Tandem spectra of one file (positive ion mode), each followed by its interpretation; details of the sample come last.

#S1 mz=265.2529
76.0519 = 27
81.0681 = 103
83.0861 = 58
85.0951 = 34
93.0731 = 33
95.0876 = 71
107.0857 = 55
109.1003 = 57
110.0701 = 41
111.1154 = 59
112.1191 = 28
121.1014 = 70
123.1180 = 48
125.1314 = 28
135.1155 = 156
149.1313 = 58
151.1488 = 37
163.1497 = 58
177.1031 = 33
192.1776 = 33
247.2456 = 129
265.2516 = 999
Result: The ion is C18H33O+. This scan alone may not settle the call. It comes off at 7.7 min.

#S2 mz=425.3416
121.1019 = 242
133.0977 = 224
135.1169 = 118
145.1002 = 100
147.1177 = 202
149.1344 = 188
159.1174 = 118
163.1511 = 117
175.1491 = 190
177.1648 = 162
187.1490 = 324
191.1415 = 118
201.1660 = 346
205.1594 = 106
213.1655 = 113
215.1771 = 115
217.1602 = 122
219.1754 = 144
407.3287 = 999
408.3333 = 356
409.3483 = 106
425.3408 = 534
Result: Best ion formula, uncertain: C29H45O2+. This scan alone may not settle the call. It comes off at 7.7 min.

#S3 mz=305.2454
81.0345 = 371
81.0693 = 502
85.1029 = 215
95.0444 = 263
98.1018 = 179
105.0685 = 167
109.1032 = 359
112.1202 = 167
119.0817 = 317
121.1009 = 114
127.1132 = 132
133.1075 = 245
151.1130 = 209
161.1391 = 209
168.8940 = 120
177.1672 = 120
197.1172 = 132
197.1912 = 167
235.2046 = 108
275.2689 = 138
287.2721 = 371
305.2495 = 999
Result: The ion is C18H34NaO2+. Another ion of the same compound would help confirm this. It comes off at 7.7 min.

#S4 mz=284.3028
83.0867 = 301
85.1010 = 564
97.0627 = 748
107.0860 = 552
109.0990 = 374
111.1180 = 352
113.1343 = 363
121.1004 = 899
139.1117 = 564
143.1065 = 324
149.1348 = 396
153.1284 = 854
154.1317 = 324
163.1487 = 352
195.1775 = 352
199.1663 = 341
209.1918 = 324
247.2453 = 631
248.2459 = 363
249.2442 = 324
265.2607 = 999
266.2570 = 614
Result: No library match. No formula scored well. It comes off at 7.7 min.

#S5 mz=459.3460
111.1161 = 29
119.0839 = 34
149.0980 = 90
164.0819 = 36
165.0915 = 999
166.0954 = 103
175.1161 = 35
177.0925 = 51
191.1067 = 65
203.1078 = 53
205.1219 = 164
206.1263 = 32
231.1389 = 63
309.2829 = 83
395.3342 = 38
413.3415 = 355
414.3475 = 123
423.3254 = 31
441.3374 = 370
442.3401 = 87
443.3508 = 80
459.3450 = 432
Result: Likely formula C29H46O4 ([M+H]+, ion C29H47O4+). Likely class: Prenol lipids. It comes off at 7.8 min.
Annotated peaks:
- 165.0915 C10H13O2+
- 191.1067 C12H15O2+
- 203.1078 C13H15O2+
- 205.1219 C13H17O2+
- 231.1389 C15H19O2+
- 413.3415 C28H45O2+ (CH2O2 lost)
- 441.3374 C29H45O3+ (H2O lost)
- 459.3450 C29H47O4+ (precursor)

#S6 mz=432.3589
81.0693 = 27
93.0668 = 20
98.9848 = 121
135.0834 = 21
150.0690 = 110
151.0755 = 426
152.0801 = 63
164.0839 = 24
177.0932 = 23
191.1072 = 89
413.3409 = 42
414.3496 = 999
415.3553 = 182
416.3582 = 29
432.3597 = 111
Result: Best ion formula, uncertain: C26H46N3O2+. This scan alone may not settle the call. It comes off at 7.8 min.
Annotated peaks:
- 151.0755 C9H11O2+
- 191.1072 C12H15O2+
- 414.3496 C26H44N3O+ (H2O lost)
- 432.3597 C26H46N3O2+ (precursor)

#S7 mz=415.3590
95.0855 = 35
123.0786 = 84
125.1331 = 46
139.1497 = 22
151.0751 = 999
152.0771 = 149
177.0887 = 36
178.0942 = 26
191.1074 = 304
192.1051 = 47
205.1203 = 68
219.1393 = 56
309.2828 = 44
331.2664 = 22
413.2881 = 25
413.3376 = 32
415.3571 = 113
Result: The ion is C28H47O2+. This scan alone may not settle the call. It comes off at 7.8 min.
Annotated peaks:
- 125.1331 C9H17+
- 151.0751 C9H11O2+
- 191.1074 C12H15O2+
- 219.1393 C14H19O2+
- 415.3571 C28H47O2+ (precursor)
Ranked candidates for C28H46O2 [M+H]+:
- 0.08 CC(=CCCC1(C)CCc2cc(O)c(C)c(C)c2O1)CCCC(C)CCCC(C)C
- 0.07 dehydro-gamma-tocopherol, Cc1c(O)cc2c(c1C)OC(C)(CCCC(C)CCCC(C)CCCC(C)C)C=C2
- 0.07 CC(=CCCC(C)CCCC1(C)CCc2cc(O)c(C)c(C)c2O1)CCCC(C)C
- 0.07 CC(C)=CCCC(C)CCCC(C)CCCC1(C)CCc2cc(O)c(C)c(C)c2O1
- 0.05 CC(=CCCC(C)CCCC1(C)CCc2c(C)c(O)cc(C)c2O1)CCCC(C)C
- 0.66 other

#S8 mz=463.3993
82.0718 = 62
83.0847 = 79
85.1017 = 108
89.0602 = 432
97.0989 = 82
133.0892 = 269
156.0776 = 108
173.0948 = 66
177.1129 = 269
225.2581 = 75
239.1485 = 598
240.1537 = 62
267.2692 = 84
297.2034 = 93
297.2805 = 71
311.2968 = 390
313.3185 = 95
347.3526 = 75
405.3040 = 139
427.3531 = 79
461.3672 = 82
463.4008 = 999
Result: Likely formula C26H54O6 ([M+H]+, ion C26H55O6+). It comes off at 7.9 min.
Annotated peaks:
- 83.0847 C6H11+
- 85.1017 C6H13+
- 225.2581 C16H33+
- 239.1485 C10H23O6+
- 463.4008 C26H55O6+ (precursor)
Ranked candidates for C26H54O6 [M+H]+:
- 0.30 2-[2-[2-[2-(2-hexadecoxyethoxy)ethoxy]ethoxy]ethoxy]ethanol, CCCCCCCCCCCCCCCCOCCOCCOCCOCCOCCO
- 0.09 CCCCCCCCOCCOCCOCCOCCOCCOCCCCCCCC
- 0.07 CCCCCCCCCCOCCOCCOCCOCCOCCOCCCCCC
- 0.06 CCCCCCCCC(CCCCCC)COCCOCCOCCOCCOCCO
- 0.05 CCCCCCCCCCCCOCCOCCOCCOCCOCCOCCCC
- 0.43 other

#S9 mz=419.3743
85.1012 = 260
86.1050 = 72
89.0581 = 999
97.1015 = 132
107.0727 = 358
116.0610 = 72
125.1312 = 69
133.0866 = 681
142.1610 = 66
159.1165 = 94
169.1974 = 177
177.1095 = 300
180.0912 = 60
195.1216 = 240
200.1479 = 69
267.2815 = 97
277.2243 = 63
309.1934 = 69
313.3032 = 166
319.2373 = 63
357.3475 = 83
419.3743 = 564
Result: Best ion formula, uncertain: C24H51O5+. This scan alone may not settle the call. It comes off at 7.9 min.

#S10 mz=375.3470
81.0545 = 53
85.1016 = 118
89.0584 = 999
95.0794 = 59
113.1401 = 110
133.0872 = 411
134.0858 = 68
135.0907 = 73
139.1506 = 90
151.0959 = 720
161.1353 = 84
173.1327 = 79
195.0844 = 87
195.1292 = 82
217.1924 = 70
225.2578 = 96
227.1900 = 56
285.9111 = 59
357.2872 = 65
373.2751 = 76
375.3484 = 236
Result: Best ion formula, uncertain: C22H47O4+. This scan alone may not settle the call. It comes off at 8.0 min.

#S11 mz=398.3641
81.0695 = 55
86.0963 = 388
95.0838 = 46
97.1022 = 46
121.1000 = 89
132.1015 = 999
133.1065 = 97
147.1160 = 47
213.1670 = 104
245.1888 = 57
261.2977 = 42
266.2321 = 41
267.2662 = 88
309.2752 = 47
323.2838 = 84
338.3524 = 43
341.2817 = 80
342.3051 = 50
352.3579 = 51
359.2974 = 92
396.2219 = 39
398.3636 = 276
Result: Tentatively 4-methyl-2-(octadecanoylamino)pentanoic acid, CCCCCCCCCCCCCCCCCC(=O)NC(CC(C)C)C(=O)O or a related isomer (C24H47NO3, [M+H]+). Likely class: Carboxylic acids and derivatives. It comes off at 8.1 min.
Annotated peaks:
- 81.0695 C6H9+
- 86.0963 C5H12N+
- 97.1022 C7H13+
- 132.1015 C6H14NO2+
- 352.3579 C23H46NO+ (CH2O2 lost)
- 398.3636 C24H48NO3+ (precursor)
Ranked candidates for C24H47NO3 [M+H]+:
- 0.15 4-methyl-2-(octadecanoylamino)pentanoic acid, CCCCCCCCCCCCCCCCCC(=O)NC(CC(C)C)C(=O)O
- 0.04 2-(octadecanoylamino)hexanoic acid, CCCCCCCCCCCCCCCCCC(=O)NC(CCCC)C(=O)O
- 0.81 other

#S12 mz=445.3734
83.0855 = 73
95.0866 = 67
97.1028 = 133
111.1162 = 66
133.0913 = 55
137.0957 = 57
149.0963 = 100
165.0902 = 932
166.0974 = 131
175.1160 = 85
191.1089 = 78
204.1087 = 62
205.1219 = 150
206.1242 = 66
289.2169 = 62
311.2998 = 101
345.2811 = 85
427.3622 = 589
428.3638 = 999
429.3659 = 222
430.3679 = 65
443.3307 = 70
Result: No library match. No formula scored well. Neutral losses: H2O to 427.3622. Small ions: 166.0974 C8H12N3O+, 111.1162 C8H15+, 95.0866 C7H11+, 83.0855 C6H11+. It comes off at 8.1 min.

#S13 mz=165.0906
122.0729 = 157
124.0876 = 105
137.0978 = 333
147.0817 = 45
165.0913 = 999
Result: Likely formula C10H12O2 ([M+H]+, ion C10H13O2+). It comes off at 8.1 min.

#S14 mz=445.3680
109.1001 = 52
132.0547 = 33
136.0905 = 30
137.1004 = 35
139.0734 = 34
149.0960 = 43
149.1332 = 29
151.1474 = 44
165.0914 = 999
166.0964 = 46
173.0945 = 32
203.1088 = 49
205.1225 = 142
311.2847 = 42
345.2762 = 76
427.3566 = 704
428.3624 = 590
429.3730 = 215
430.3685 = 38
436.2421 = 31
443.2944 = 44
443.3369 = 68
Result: Likely formula C29H48O3 ([M+H]+, ion C29H49O3+). This scan alone may not settle the call. It comes off at 8.1 min.
Annotated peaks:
- 149.0960 C10H13O+
- 151.1474 C11H19+
- 165.0914 C10H13O2+
- 205.1225 C13H17O2+
- 427.3566 C29H47O2+ (H2O lost)

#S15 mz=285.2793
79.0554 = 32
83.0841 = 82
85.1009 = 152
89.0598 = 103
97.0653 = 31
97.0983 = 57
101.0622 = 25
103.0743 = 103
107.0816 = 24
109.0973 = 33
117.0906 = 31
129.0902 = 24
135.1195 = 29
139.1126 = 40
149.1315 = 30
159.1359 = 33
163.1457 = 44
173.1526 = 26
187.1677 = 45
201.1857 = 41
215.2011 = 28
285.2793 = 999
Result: The ion is C18H37O2+. It comes off at 8.2 min.

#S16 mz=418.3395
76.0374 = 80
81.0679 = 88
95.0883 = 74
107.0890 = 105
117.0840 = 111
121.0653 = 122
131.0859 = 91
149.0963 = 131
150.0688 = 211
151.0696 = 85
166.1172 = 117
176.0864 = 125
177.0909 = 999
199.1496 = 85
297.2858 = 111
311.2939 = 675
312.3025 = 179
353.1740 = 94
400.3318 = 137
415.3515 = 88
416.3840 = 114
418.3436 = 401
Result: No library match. No formula scored well. Small ions: 131.0859 C10H11+, 121.0653 C8H9O+. It comes off at 8.2 min.

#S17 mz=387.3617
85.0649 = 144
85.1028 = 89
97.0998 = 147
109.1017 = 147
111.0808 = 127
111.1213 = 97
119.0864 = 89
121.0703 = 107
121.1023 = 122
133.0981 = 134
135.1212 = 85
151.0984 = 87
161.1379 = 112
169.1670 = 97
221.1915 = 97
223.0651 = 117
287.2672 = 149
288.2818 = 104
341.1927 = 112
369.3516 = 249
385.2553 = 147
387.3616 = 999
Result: Best ion formula, uncertain: C27H47O+. It comes off at 8.3 min.

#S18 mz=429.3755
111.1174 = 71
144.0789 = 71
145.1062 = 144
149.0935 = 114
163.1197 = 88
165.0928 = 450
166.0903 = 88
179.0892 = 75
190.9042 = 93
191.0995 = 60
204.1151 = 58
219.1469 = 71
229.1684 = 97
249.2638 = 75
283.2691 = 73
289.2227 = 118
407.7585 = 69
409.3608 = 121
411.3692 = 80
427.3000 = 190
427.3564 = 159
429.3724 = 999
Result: The ion is C29H49O2+. This scan alone may not settle the call. It comes off at 8.3 min.

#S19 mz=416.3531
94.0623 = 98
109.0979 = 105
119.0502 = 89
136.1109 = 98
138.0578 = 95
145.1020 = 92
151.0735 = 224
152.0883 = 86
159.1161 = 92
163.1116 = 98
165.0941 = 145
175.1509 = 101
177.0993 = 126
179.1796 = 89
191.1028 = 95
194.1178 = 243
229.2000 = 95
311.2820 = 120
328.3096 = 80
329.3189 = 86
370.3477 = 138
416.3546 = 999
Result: Best ion formula, uncertain: C27H46NO2+. It comes off at 8.5 min.

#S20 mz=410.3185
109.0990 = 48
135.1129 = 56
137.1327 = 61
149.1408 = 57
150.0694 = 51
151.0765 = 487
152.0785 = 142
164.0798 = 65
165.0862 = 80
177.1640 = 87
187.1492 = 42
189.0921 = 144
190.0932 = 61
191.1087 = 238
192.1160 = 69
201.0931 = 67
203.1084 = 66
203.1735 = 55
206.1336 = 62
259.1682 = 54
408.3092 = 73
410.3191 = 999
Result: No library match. No formula scored well. Small ions: 151.0765 C9H11O2+, 149.1408 C5H17N4O+, 137.1327 C10H17+, 135.1129 C5H15N2O2+. It comes off at 8.5 min.

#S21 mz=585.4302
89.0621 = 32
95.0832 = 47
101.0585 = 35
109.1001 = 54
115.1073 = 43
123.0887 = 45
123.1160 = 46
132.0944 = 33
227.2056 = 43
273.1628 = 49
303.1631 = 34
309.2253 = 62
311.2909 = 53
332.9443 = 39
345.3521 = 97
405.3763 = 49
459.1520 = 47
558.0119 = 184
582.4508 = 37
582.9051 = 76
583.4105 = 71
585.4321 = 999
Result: Best ion formula, uncertain: C31H62NaO8+. This scan alone may not settle the call. It comes off at 8.5 min.

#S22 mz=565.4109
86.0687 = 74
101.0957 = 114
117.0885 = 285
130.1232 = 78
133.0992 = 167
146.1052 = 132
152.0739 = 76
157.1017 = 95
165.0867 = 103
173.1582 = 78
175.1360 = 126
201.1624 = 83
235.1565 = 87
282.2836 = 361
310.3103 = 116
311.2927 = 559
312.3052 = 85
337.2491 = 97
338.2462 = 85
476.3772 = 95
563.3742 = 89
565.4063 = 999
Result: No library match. No formula scored well. Small ions: 157.1017 C12H13+, 130.1232 C7H16NO+. It comes off at 8.5 min.

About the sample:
Sample origin: Homo sapiens
MS platform: maXis impact HD
Study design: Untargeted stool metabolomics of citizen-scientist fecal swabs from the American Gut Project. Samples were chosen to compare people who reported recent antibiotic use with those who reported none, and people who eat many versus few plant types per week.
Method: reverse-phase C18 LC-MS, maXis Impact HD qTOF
Extract: 90% ethanol-water
Material: stool (fecal swab)
Data set: American Gut Phase 1 - Metabolomics
